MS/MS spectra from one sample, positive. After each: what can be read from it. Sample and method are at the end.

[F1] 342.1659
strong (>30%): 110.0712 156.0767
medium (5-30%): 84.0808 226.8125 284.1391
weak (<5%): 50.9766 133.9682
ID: Ion formula probably C15H24N3O6+. A better scan would help confirm this. Estimated probability 0.68. It comes off at 70 s.
Annotated peaks: 84.0808 C5H10N+ | 110.0712 C5H8N3+ | 156.0767 C6H10N3O2+ (C9H14O4 lost)

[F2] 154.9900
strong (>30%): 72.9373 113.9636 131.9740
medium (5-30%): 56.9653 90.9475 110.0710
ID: Likely inorganic or metal-containing ion. Estimated probability 0.80. It comes off at 44 s.

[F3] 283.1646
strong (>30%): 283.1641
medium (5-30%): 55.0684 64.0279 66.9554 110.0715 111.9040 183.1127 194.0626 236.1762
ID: Ion formula probably C14H23N2O4+. A better scan would help confirm this. It comes off at 50 s.

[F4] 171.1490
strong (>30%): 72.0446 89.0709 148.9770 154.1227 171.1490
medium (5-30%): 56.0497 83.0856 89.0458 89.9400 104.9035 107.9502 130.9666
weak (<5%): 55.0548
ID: Tentatively 3-Cyclohexyl-1,1-dimethylurea, CN(C)C(=O)NC1CCCCC1 (C9H18N2O, [M+H]+). Estimated probability 0.57. It comes off at 64 s.
Structure candidates for C9H18N2O [M+H]+, most likely first: 3-Cyclohexyl-1,1-dimethylurea, CN(C)C(=O)NC1CCCCC1, p=57% | none of these, p=43%
Annotated peaks: 55.0548 C4H7+ (C5H12N2O lost) | 56.0497 C3H6N+ (C6H13NO lost) | 72.0446 C3H6NO+ (C6H13N lost) | 83.0856 C6H11+ (C3H8N2O lost) | 89.0709 C3H9N2O+ (C6H10 lost) | 154.1227 C9H16NO+ (NH3 lost) | 171.1490 C9H19N2O+ precursor

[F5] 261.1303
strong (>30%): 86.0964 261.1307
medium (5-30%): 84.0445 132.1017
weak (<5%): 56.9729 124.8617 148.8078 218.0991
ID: By mass alone: 132.1017 C6H14NO2+, 86.0964 C5H12N+, 84.0445 C4H6NO+. Formula: undetermined. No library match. It comes off at 51 s.

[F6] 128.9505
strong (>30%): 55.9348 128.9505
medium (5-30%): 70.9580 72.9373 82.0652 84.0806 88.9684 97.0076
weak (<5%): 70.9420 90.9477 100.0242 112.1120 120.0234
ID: Likely inorganic or metal-containing ion. Estimated probability 0.80. It comes off at 71 s.

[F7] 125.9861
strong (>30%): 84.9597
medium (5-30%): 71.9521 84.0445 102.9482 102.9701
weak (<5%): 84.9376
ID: Likely inorganic or metal-containing ion. Estimated probability 0.80. It comes off at 39 s.

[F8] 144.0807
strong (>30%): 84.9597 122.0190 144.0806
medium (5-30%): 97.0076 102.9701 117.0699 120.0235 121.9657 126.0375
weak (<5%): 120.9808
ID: Ion formula probably C10H10N+. The call may need more than this one scan. Some main peaks are unassigned, so the spectrum may be mixed. It comes off at 52 s.

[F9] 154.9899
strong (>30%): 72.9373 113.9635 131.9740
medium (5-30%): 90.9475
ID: Likely inorganic or metal-containing ion. Estimated probability 0.80. It comes off at 76 s.

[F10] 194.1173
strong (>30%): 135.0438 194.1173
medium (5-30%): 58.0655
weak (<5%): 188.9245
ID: Tentatively (4-carboxyphenyl)methyl-trimethylazanium, C[N+](C)(C)Cc1ccc(C(=O)O)cc1 or a related isomer (C11H16NO2, [M]+). Estimated probability 0.52. It comes off at 64 s.
Structure candidates for C11H16NO2 [M]+, most likely first: (4-carboxyphenyl)methyl-trimethylazanium, C[N+](C)(C)Cc1ccc(C(=O)O)cc1, p=50% | (3-carboxyphenyl)methyl-trimethylazanium, C[N+](C)(C)Cc1cccc(C(=O)O)c1, p=6% | none of these, p=44%
Annotated peaks: 58.0655 C3H8N+ (C8H8O2 lost) | 135.0438 C8H7O2+ (C3H9N lost) | 194.1173 C11H16NO2+ precursor

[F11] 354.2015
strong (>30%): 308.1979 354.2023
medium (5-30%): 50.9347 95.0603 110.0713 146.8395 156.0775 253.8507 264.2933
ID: Likely formula C17H27N3O5 ([M+H]+, ion C17H28N3O5+). It comes off at 72 s.

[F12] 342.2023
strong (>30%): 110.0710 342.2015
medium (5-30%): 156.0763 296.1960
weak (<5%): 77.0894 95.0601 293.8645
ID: Likely formula C16H27N3O5 ([M+H]+, ion C16H28N3O5+). Likely class: Carboxylic acids and derivatives. Estimated probability 0.87. It comes off at 39 s.
Structure candidates for C16H27N3O5 [M+H]+, most likely first: O=C(CC(O)CCCCCCCO)NC(Cc1cnc[nH]1)C(=O)O (in silico), p=16% | none of these, p=84%
Annotated peaks: 95.0601 C5H7N2+ | 110.0710 C5H8N3+ | 156.0763 C6H10N3O2+ (C10H18O3 lost) | 296.1960 C15H26N3O3+ (CH2O2 lost) | 342.2015 C16H28N3O5+ precursor

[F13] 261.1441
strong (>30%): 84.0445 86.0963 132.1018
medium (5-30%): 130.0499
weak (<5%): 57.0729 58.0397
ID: Tentatively gamma-Glutamylleucine, CC(C)CC(NC(=O)CCC(N)C(=O)O)C(=O)O or a related isomer (C11H20N2O5, [M+H]+). Likely class: Carboxylic acids and derivatives. Estimated probability 0.57. It comes off at 60 s.
Structure candidates for C11H20N2O5 [M+H]+, most likely first: gamma-Glutamylleucine, CC(C)CC(NC(=O)CCC(N)C(=O)O)C(=O)O, p=57% | gamma-Glu-Ile, CCC(C)C(NC(=O)CCC(N)C(=O)O)C(=O)O, p=15% | 2-[[(4S)-4-amino-4-carboxybutanoyl]amino]hexanoic acid, CCCCC(NC(=O)CCC(N)C(=O)O)C(=O)O, p=8% | none of these, p=20%
Annotated peaks: 84.0445 C4H6NO+ (C7H15NO4 lost) | 86.0963 C5H12N+ (C6H9NO5 lost) | 130.0499 C5H8NO3+ (C6H13NO2 lost) | 132.1018 C6H14NO2+ (C5H7NO3 lost)

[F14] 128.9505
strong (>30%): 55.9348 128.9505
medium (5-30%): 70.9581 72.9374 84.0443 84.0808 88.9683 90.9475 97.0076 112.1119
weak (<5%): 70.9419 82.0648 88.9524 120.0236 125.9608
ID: Likely inorganic or metal-containing ion. Estimated probability 0.80. It comes off at 38 s.

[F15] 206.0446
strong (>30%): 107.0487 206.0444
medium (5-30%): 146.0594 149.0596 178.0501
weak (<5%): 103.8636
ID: Likely formula C10H7NO4 ([M+H]+, ion C10H8NO4+). Estimated probability 0.76. It comes off at 43 s.
Structure candidates for C10H7NO4 [M+H]+, most likely first: 6-hydroxy-4-oxochromene-2-carboxamide, NC(=O)c1cc(=O)c2cc(O)ccc2o1, p=22% | 7-hydroxy-4-oxochromene-2-carboxamide, NC(=O)c1cc(=O)c2ccc(O)cc2o1, p=5% | 6,8-dihydroxyisoquinoline-3-carboxylic acid, O=C(O)c1cc2cc(O)cc(O)c2cn1, p=4% | 1,3-dioxo-4H-isoquinoline-7-carboxylic acid, O=C1Cc2ccc(C(=O)O)cc2C(=O)N1, p=3% | none of these, p=66%
Annotated peaks: 107.0487 C7H7O+ (C3HNO3 lost) | 178.0501 C9H8NO3+ (CO lost) | 206.0444 C10H8NO4+ precursor

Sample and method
Species: Mus musculus
MS platform: Q Exactive
Study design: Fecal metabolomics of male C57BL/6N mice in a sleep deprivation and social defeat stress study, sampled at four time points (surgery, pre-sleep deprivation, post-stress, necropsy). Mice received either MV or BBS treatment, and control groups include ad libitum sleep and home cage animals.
This injection: material: stool; method: C18 reverse phase, positive mode, Q Exactive; extract: methanol-water (1:1); treatment: BBS (control); time: surgery; sleep: sleep deprivation; strain: C57BL/6N; latitude and longitude as deposited: 42.06 N, 87.67 W
Study: ONR Primary - Stool
